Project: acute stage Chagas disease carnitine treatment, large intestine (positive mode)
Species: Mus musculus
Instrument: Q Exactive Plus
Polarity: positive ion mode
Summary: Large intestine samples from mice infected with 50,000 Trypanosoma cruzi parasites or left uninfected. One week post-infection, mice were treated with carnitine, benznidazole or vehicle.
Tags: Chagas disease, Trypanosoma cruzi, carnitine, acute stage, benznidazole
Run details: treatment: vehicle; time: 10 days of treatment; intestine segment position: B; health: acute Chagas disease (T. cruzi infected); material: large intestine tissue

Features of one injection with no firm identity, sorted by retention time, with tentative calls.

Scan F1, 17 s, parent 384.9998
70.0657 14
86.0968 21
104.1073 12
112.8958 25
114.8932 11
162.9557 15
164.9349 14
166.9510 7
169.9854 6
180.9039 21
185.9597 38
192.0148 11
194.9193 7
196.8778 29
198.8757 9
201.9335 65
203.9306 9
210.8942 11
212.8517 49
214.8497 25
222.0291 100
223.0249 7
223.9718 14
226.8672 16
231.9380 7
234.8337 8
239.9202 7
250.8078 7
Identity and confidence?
Reads as inorganic or metal-containing ion. (p = 0.80)

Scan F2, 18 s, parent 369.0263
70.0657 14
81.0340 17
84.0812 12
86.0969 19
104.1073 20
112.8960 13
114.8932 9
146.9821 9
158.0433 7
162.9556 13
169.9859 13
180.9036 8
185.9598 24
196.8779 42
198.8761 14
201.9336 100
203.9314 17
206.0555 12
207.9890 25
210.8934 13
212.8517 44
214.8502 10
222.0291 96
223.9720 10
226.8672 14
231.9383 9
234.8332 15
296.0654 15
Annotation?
Small ions: 104.1073 C5H14NO+, 86.0969 C5H12N+, 84.0812 C5H10N+, 81.0340 C5H5O+, 70.0657 C4H8N+. Often a marker: 104.1073 (choline), 86.0969 (leucine or isoleucine immonium); isomers are possible.

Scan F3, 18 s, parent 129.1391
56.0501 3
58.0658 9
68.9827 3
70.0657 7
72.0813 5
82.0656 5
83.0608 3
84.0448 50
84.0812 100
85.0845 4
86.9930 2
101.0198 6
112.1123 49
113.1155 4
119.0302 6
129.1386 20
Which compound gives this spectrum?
Ion C7H17N2+, likely [M+H]+ of C7H16N2; structure open. (p = 0.89).
Structure candidates for C7H16N2 [M+H]+, most likely first: 0.28 3-pyrrolidin-1-ylpropan-1-amine, NCCCN1CCCC1 | 0.04 3-(butylideneamino)propan-1-amine, CCCC=NCCCN | 0.68 not listed
Peak assignments: 129.1386: C7H17N2+ precursor | 112.1123: C7H14N+ (loss of NH3) | 84.0812: C5H10N+ (loss of C2H7N) | 72.0813: C4H10N+ (loss of C3H7N) | 70.0657: C4H8N+ (loss of C3H9N) | 58.0658: C3H8N+ (loss of C4H9N)

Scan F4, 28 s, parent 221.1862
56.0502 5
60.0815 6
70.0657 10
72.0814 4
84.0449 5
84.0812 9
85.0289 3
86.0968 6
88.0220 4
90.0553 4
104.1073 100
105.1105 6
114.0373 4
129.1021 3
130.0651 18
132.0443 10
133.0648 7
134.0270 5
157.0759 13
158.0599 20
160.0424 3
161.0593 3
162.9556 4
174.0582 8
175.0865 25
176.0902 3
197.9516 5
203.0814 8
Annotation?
Ion formula probably C10H25N2O3+. (p = 0.53).
Peak assignments: 104.1073: C5H14NO+ | 90.0553: C3H8NO2+ | 86.0968: C5H12N+ | 84.0812: C5H10N+ | 84.0449: C4H6NO+ | 72.0814: C4H10N+ | 70.0657: C4H8N+ | 60.0815: C3H10N+ | 56.0502: C3H6N+

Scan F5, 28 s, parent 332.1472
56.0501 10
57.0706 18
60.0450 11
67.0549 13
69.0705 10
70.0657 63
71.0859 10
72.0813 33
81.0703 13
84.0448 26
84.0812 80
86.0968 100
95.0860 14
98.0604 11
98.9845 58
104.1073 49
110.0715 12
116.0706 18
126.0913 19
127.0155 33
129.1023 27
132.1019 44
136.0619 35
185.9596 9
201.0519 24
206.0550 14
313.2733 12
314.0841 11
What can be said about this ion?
Small ions: 116.0706 C5H10NO2+, 110.0715 C5H8N3+, 104.1073 C5H14NO+, 98.0604 C5H8NO+, 95.0860 C7H11+, 86.0968 C5H12N+, 84.0812 C5H10N+, 84.0448 C4H6NO+, 81.0703 C6H9+, 72.0813 C4H10N+, 71.0859 C5H11+, 70.0657 C4H8N+, 69.0705 C5H9+, 67.0549 C5H7+, 60.0450 C2H6NO+, 57.0706 C4H9+, 56.0501 C3H6N+. Often a marker: 104.1073 (choline), 86.0968 (leucine or isoleucine immonium), 84.0812 (lysine or pipecolate immonium); isomers are possible.

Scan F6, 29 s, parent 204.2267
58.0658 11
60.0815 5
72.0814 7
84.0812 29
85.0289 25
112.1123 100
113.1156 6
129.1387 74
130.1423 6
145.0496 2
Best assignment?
The ion is C10H27N4+. What was isolated is the M+1 isotope of that ion.

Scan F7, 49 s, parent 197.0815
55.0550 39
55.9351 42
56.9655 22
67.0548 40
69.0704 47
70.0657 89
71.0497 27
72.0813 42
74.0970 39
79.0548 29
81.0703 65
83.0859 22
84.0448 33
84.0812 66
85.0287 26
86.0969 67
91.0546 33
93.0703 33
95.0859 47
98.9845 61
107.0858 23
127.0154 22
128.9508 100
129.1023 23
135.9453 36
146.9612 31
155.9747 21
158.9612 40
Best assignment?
Small ions: 107.0858 C8H11+, 95.0859 C7H11+, 93.0703 C7H9+, 91.0546 C7H7+, 85.0287 C4H5O2+, 83.0859 C6H11+, 81.0703 C6H9+, 79.0548 C6H7+, 71.0497 C4H7O+, 69.0704 C5H9+, 67.0548 C5H7+, 55.0550 C4H7+. Often a marker: 91.0546 (benzyl or tropylium); isomers are possible.

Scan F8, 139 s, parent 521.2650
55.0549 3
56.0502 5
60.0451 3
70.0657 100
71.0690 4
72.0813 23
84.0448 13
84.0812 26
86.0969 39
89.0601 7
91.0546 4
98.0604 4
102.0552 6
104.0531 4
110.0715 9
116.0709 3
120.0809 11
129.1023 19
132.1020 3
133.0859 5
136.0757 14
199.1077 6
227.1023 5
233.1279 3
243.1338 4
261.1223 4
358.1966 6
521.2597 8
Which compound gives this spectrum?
Ranked ion formulas (unconfirmed): C30H37N2O6+ 0.39. Small ions: 120.0809 C8H10N+, 110.0715 C5H8N3+, 102.0552 C4H8NO2+, 89.0601 C4H9O2+, 86.0969 C5H12N+, 84.0812 C5H10N+, 84.0448 C4H6NO+, 72.0813 C4H10N+, 70.0657 C4H8N+, 56.0502 C3H6N+. Often a marker: 86.0969 (leucine or isoleucine immonium), 84.0812 (lysine or pipecolate immonium), 70.0657 (proline immonium); isomers are possible.

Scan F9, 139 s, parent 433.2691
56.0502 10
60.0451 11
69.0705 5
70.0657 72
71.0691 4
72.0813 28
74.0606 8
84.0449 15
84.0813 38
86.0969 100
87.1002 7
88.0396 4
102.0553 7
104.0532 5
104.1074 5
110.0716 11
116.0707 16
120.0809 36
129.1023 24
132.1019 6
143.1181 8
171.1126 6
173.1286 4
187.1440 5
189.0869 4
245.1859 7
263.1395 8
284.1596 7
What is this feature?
Ion formula probably C19H37N4O7+. (p = 0.69).
Peak assignments: 245.1859: C12H25N2O3+ | 187.1440: C9H19N2O2+ | 171.1126: C8H15N2O2+ | 143.1181: C7H15N2O+ | 132.1019: C6H14NO2+ | 129.1023: C6H13N2O+ | 120.0809: C8H10N+ | 116.0707: C5H10NO2+ | 110.0716: C5H8N3+ | 104.1074: C5H14NO+ | 102.0553: C4H8NO2+ | 86.0969: C5H12N+ | 84.0813: C5H10N+ | 84.0449: C4H6NO+ | 74.0606: C3H8NO+ | 72.0813: C4H10N+ | 70.0657: C4H8N+ | 69.0705: C5H9+ | 60.0451: C2H6NO+ | 56.0502: C3H6N+

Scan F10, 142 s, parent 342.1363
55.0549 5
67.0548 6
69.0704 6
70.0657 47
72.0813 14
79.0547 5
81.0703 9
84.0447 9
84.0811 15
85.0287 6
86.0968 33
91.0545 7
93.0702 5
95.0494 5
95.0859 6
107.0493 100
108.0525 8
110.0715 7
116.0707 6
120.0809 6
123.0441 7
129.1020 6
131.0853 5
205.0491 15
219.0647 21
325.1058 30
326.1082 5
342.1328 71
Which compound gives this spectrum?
Ion formula probably C19H20NO5+. (p = 0.59).
Structure candidates for C19H19NO5 [M+H]+, most likely first: 0.20 O=C1CC(c2ccc(O)cc2)Oc2cc(O)c(C3CCCN3)c(O)c21 | 0.03 NCCc1cc(O)c(O)c2c(=O)cc(CCc3ccc(O)cc3)oc12 (in silico) | 0.77 not listed
Peak assignments: 342.1328: C19H20NO5+ precursor | 219.0647: C12H11O4+ | 205.0491: C11H9O4+ | 131.0853: C10H11+ | 123.0441: C7H7O2+ | 120.0809: C8H10N+ | 116.0707: C5H10NO2+ | 107.0493: C7H7O+ | 95.0859: C7H11+ | 95.0494: C6H7O+ | 93.0702: C7H9+ | 91.0545: C7H7+ | 86.0968: C5H12N+ | 85.0287: C4H5O2+ | 84.0811: C5H10N+ | 84.0447: C4H6NO+ | 81.0703: C6H9+ | 79.0547: C6H7+ | 72.0813: C4H10N+ | 70.0657: C4H8N+ | 69.0704: C5H9+ | 67.0548: C5H7+ | 55.0549: C4H7+

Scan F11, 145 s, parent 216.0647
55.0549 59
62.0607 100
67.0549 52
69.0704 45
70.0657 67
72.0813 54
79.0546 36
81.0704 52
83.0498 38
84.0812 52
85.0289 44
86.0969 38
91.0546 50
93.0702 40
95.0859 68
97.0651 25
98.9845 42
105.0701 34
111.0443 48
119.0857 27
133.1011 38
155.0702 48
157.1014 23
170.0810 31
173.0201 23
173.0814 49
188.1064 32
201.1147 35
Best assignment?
Small ions: 119.0857 C9H11+, 111.0443 C6H7O2+, 105.0701 C8H9+, 97.0651 C6H9O+, 93.0702 C7H9+, 91.0546 C7H7+, 85.0289 C4H5O2+, 83.0498 C5H7O+, 81.0704 C6H9+, 79.0546 C6H7+, 72.0813 C4H10N+, 70.0657 C4H8N+, 69.0704 C5H9+, 67.0549 C5H7+, 62.0607 C2H8NO+, 55.0549 C4H7+. Often a marker: 91.0546 (benzyl or tropylium), 70.0657 (proline immonium); isomers are possible.

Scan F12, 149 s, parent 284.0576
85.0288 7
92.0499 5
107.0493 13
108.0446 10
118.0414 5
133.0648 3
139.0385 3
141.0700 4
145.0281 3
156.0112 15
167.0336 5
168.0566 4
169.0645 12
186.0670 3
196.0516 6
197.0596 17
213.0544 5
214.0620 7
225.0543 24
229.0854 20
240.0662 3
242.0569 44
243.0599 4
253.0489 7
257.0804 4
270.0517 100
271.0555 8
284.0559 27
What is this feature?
Ion formula probably C15H10NO5+.

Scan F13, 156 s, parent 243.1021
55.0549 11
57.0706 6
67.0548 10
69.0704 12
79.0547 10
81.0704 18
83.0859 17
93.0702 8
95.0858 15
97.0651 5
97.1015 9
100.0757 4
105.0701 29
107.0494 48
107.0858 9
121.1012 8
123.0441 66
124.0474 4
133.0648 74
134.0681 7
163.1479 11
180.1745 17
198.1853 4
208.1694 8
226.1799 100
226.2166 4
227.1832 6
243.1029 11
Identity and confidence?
Ion formula probably C15H15O3+. (p = 0.80).
Peak assignments: 243.1029: C15H15O3+ precursor | 133.0648: C9H9O+ | 123.0441: C7H7O2+ | 107.0858: C8H11+ | 107.0494: C7H7O+ | 105.0701: C8H9+ | 97.0651: C6H9O+ | 95.0858: C7H11+ | 93.0702: C7H9+ | 81.0704: C6H9+ | 79.0547: C6H7+ | 69.0704: C5H9+ | 67.0548: C5H7+ | 57.0706: C4H9+ | 55.0549: C4H7+

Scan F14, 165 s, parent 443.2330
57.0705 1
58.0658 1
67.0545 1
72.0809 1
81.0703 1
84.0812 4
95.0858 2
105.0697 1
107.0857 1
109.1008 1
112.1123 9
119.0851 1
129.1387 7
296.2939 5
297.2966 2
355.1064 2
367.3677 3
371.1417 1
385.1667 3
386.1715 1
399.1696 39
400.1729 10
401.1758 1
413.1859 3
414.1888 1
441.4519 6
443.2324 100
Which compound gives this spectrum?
Ion formula probably C28H31N2O3+. A better scan would help confirm this. (p = 0.72).
Peak assignments: 443.2324: C28H31N2O3+ precursor | 413.1859: C26H25N2O3+ (loss of C2H6) | 399.1696: C25H23N2O3+ (loss of C3H8) | 129.1387: C7H17N2+ | 112.1123: C7H14N+ | 95.0858: C7H11+ | 84.0812: C5H10N+

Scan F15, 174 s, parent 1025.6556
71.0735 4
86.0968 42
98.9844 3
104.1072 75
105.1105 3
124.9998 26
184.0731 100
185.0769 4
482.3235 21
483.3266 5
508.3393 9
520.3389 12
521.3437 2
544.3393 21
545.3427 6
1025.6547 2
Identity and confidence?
Small ions: 104.1072 C5H14NO+, 86.0968 C5H12N+. Often a marker: 104.1072 (choline); isomers are possible.

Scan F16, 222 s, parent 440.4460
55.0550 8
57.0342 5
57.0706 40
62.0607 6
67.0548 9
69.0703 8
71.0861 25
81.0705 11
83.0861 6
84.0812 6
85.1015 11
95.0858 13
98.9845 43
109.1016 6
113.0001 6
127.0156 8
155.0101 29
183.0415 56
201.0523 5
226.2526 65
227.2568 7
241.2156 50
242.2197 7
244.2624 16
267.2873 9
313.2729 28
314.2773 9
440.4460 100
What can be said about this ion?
Ion C28H58NO2+, likely [M+H]+ of C28H57NO2; structure open. A better scan would help confirm this. (p = 0.92).
Peak assignments: 440.4460: C28H58NO2+ precursor | 241.2156: C15H29O2+ | 226.2526: C15H32N+ | 109.1016: C8H13+ | 95.0858: C7H11+ | 85.1015: C6H13+ | 84.0812: C5H10N+ | 83.0861: C6H11+ | 81.0705: C6H9+ | 71.0861: C5H11+ | 69.0703: C5H9+ | 67.0548: C5H7+ | 62.0607: C2H8NO+ | 57.0706: C4H9+ | 57.0342: C3H5O+ | 55.0550: C4H7+

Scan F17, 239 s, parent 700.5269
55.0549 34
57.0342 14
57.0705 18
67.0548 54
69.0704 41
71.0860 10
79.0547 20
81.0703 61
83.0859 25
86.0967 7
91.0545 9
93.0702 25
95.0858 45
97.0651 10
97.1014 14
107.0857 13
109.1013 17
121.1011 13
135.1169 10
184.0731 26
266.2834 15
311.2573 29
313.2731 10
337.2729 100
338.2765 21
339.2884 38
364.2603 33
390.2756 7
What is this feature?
Ion formula probably C37H76NNaO7P+. This ion alone may not settle the call. (p = 0.84).
Peak assignments: 390.2756: C18H42NNaO4P+ | 313.2731: C19H37O3+ | 266.2834: C18H36N+ | 135.1169: C10H15+ | 121.1011: C9H13+ | 109.1013: C8H13+ | 107.0857: C8H11+ | 97.1014: C7H13+ | 97.0651: C6H9O+ | 95.0858: C7H11+ | 93.0702: C7H9+ | 91.0545: C7H7+ | 86.0967: C5H12N+ | 83.0859: C6H11+ | 81.0703: C6H9+ | 79.0547: C6H7+ | 71.0860: C5H11+ | 69.0704: C5H9+ | 67.0548: C5H7+ | 57.0705: C4H9+ | 57.0342: C3H5O+ | 55.0549: C4H7+

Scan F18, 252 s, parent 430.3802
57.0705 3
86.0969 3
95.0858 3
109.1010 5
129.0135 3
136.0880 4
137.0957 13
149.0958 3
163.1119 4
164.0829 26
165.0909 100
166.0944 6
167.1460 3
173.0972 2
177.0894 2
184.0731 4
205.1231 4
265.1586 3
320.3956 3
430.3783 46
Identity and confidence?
Ranked ion formulas (unconfirmed): C27H48N3O+ 0.57. Top candidate: [M+H]+ of C27H47N3O. Under C27H48N3O+: fragment formulas: 164.0829 C8H10N3O+, 137.0957 C9H13O+, 136.0880 C7H10N3+, 109.1010 C8H13+.

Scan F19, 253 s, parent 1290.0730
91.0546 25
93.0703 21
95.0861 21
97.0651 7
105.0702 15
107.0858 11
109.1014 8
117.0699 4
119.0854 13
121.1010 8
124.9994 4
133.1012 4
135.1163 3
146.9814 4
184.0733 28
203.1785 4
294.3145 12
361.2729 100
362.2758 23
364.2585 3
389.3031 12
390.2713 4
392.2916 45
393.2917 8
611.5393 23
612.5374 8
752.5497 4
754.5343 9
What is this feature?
Small ions: 121.1010 C9H13+, 119.0854 C9H11+, 109.1014 C8H13+, 107.0858 C8H11+, 105.0702 C8H9+, 97.0651 C6H9O+, 95.0861 C7H11+, 93.0703 C7H9+, 91.0546 C7H7+. Often a marker: 91.0546 (benzyl or tropylium); isomers are possible.
